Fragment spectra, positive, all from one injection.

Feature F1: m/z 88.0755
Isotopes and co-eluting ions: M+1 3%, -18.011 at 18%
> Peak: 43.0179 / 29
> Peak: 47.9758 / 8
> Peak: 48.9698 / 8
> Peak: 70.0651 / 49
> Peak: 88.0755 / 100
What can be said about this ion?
Ion C4H10NO+, likely [M+H]+ of C4H9NO; structure open. Eluted at 12.5 min. Collision energy 50.
Candidates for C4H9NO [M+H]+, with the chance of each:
- 2-(1-Aziridinyl)ethanol, OCCN1CC1, p=13%
- 3-aminobut-3-en-2-ol, C=C(N)C(C)O, p=5%
- (1-methylaziridin-2-yl)methanol, CN1CC1CO, p=4%
- none of these, p=78%
Peak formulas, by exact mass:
- 88.0755 C4H10NO+ (precursor)
- 70.0651 C4H8N+
- 43.0179 C2H3O+

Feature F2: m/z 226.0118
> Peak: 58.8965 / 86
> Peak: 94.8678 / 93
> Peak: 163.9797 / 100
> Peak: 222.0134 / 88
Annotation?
Reads as inorganic or metal-containing ion. Eluted at 12.5 min. Collision energy 50.

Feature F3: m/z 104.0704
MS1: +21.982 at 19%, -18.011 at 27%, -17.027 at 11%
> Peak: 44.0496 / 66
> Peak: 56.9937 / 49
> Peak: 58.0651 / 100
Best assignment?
Ion C4H10NO2+, likely [M+H]+ of C4H9NO2; structure open. Eluted at 12.5 min. Collision energy 50.
Candidates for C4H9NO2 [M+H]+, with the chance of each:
- N-Ethylglycine, CCNCC(=O)O, p=25%
- Dimethylglycine, CN(C)CC(=O)O, p=6%
- Methyl L-alaninate, COC(=O)C(C)N, p=4%
- none of these, p=65%
Peak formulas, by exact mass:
- 58.0651 C3H8N+
- 44.0496 C2H6N+

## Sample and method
Mass spectrometer: Thermo Orbitrap Exploris 240
Sample metadata: run type: blank
Title: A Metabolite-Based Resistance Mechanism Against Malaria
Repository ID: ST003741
